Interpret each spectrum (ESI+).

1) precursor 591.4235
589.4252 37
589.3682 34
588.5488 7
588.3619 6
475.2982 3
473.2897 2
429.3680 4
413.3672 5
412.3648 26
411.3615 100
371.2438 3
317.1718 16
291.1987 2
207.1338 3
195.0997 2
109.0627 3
Best ion formula, uncertain: C35H59O7+. tR 512 s.

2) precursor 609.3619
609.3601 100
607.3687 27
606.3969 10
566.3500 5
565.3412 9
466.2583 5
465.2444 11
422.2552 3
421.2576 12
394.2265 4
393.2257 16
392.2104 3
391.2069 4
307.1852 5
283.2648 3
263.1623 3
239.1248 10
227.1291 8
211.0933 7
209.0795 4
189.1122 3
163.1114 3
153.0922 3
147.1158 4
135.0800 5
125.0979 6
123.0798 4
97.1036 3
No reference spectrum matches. No formula scored well. Small ions: 153.0922 C9H13O2+. tR 512 s.

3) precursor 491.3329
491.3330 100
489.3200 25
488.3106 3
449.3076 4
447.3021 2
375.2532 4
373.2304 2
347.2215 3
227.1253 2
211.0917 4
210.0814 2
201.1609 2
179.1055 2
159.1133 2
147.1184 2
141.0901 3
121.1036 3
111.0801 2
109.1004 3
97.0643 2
Best ion formula, uncertain: C27H48NaO6+. This scan alone may not settle the call. tR 514 s.

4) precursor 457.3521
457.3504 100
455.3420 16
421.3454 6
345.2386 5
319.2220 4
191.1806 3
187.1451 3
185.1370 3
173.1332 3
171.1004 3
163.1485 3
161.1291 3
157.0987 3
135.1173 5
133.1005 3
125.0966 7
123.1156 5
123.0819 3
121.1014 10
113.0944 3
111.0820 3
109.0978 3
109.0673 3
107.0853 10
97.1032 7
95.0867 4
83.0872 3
Best ion formula, uncertain: C26H49O6+. Another ion of the same compound would help confirm this. tR 515 s.

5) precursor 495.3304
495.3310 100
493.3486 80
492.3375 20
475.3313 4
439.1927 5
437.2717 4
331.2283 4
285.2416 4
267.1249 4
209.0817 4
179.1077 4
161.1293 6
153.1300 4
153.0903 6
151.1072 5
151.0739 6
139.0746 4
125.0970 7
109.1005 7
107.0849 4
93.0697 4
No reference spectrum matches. No formula scored well. Small ions: 151.1072 C5H15N2O3+, 93.0697 C7H9+. tR 517 s.

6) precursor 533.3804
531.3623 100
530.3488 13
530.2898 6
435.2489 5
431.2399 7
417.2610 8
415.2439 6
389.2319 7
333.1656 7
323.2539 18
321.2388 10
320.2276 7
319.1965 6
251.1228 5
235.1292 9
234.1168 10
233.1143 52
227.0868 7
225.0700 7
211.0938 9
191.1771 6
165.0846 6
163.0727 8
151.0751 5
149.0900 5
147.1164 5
Best ion formula, uncertain: C30H54NaO6+. tR 518 s.

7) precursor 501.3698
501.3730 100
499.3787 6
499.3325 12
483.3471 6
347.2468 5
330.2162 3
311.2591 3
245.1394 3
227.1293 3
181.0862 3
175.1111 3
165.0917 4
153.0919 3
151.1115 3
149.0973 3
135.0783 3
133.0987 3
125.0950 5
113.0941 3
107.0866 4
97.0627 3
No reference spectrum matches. No formula scored well. Small ions: 149.0973 C10H13O+, 107.0866 C8H11+. tR 520 s.

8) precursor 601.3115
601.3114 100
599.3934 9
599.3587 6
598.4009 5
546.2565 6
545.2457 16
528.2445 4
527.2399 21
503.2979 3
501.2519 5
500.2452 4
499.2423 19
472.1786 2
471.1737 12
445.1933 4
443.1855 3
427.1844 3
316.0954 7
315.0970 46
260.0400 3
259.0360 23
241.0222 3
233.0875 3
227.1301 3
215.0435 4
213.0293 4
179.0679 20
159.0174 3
Likely formula C28H51O10P ([M+Na]+, ion C28H51NaO10P+). tR 530 s.
Assigned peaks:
- 159.0174: C4H9NaO3P+
- 179.0679: C8H12NaO3+
- 213.0293: C7H11NaO4P+
- 215.0435: C7H13NaO4P+
- 241.0222: C8H11NaO5P+
- 427.1844: C19H33NaO7P+
- 445.1933: C19H35NaO8P+
- 471.1737: C20H33NaO9P+
- 527.2399: C24H41NaO9P+
- 545.2457: C24H43NaO10P+
- 601.3114: C28H51NaO10P+ (precursor)

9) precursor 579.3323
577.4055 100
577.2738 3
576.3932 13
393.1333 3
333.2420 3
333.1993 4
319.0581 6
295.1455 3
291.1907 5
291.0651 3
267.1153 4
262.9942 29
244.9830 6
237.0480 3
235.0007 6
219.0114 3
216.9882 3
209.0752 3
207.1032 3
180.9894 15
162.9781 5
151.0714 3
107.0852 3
Best ion formula, uncertain: C28H52O10P+. This scan alone may not settle the call. Much of the strong signal is not assigned to this ion. tR 530 s.

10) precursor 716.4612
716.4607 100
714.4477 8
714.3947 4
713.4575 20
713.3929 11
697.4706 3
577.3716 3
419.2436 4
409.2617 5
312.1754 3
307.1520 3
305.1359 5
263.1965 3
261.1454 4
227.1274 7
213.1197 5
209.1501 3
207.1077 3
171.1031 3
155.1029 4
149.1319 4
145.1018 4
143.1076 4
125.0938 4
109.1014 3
Best ion formula, uncertain: C34H70NO12S+. This scan alone may not settle the call. tR 532 s.

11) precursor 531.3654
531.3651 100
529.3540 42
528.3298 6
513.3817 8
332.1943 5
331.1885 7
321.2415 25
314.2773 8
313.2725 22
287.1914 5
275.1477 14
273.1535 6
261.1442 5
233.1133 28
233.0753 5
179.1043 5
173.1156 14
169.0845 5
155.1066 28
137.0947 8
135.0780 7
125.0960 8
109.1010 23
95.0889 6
Likely formula C30H52O6 ([M+Na]+, ion C30H52NaO6+). tR 532 s.
Assigned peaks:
- 109.1010: C8H13+
- 135.0780: C7H12NaO+
- 137.0947: C7H14NaO+
- 155.1066: C9H15O2+
- 169.0845: C7H14NaO3+
- 179.1043: C9H16NaO2+
- 233.1133: C12H18NaO3+
- 261.1442: C14H22NaO3+
- 313.2725: C19H37O3+
- 331.1885: C18H28NaO4+
- 332.1943: C18H29NaO4+•
- 531.3651: C30H52NaO6+ (precursor)

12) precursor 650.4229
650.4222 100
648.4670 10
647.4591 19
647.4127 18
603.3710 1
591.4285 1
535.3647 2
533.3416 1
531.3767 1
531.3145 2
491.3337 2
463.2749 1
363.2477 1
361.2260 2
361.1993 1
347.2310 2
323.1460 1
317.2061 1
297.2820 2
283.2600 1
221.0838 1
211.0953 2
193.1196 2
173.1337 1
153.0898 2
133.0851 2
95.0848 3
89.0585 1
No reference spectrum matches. No formula scored well. Small ions: 173.1337 C13H17+, 89.0585 C4H9O2+. tR 533 s.

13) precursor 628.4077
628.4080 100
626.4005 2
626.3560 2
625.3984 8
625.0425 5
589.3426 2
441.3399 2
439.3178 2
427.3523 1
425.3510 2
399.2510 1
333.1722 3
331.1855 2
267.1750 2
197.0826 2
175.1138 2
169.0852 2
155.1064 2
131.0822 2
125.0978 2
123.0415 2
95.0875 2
Best ion formula, uncertain: C30H62NO10S+. This scan alone may not settle the call. tR 534 s.

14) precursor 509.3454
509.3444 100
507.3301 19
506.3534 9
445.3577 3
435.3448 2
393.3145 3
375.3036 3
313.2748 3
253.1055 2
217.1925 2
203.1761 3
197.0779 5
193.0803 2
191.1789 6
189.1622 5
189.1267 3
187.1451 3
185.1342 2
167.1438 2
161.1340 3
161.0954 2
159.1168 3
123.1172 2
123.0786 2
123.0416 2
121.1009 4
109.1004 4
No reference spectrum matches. No formula scored well. Losses from the precursor: C2H2O3 to 435.3448. Small ions: 167.1438 C11H19O+, 159.1168 C12H15+, 123.1172 C9H15+, 121.1009 C9H13+. tR 539 s.

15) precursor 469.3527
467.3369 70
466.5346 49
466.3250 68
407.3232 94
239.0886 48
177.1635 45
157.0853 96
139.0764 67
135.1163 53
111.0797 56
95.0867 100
Best ion formula, uncertain: C27H49O6+. This scan alone may not settle the call. tR 540 s.
Assigned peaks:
- 95.0867: C7H11+
- 111.0797: C7H11O+
- 135.1163: C10H15+
- 139.0764: C8H11O2+
- 157.0853: C8H13O3+
- 177.1635: C13H21+

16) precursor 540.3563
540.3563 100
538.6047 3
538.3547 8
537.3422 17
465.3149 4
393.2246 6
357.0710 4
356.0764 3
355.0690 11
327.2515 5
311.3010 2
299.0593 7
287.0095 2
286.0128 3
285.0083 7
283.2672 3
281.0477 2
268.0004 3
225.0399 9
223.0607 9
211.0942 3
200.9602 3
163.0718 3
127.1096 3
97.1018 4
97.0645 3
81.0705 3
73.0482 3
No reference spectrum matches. No formula scored well. Small ions: 97.1018 C7H13+, 81.0705 C6H9+. tR 541 s.

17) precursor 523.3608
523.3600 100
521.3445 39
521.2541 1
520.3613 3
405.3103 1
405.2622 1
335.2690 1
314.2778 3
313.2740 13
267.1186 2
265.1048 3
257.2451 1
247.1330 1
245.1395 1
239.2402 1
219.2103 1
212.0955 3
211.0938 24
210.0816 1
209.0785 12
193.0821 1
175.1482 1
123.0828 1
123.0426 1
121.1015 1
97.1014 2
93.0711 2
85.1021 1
Composition C28H52NaO7+; not identified further. Likely class: Glycerolipids. tR 546 s.
Assigned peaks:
- 97.1014: C7H13+
- 209.0785: C9H14NaO4+
- 211.0938: C9H16NaO4+
- 265.1048: C12H18NaO5+
- 313.2740: C19H37O3+
- 523.3600: C28H52NaO7+ (precursor)

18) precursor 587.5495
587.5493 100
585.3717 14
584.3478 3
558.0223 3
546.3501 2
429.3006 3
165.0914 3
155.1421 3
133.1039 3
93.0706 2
Composition C36H72N2NaO2+; not identified further. Another ion of the same compound would help confirm this. tR 550 s.

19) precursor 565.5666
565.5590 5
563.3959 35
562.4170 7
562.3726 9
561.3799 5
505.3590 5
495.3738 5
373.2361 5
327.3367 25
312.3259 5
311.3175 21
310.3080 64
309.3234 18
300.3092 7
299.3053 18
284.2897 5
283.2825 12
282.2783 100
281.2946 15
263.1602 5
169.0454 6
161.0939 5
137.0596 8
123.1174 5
Likely N-[2-(hexadecanoylamino)ethyl]octadecanamide, CCCCCCCCCCCCCCCCCC(=O)NCCNC(=O)CCCCCCCCCCCCCCC or a close isomer (C36H72N2O2, [M+H]+). tR 555 s.
Candidates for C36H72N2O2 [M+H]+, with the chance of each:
- N-[2-(hexadecanoylamino)ethyl]octadecanamide, CCCCCCCCCCCCCCCCCC(=O)NCCNC(=O)CCCCCCCCCCCCCCC: 0.71
- not listed: 0.29
Assigned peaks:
- 123.1174: C9H15+
- 137.0596: C8H9O2+
- 281.2946: C18H37N2+
- 282.2783: C18H36NO+
- 299.3053: C18H39N2O+
- 310.3080: C20H40NO+
- 312.3259: C20H42NO+
- 327.3367: C20H43N2O+

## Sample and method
Sample origin: Homo sapiens
Mass spectrometer: maXis
Study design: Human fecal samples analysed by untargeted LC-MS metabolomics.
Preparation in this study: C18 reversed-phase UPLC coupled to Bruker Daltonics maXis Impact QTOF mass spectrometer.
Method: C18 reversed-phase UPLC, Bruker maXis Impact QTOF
Material: feces
Project: ONR - Human- QTOF
Keywords: human, fecal
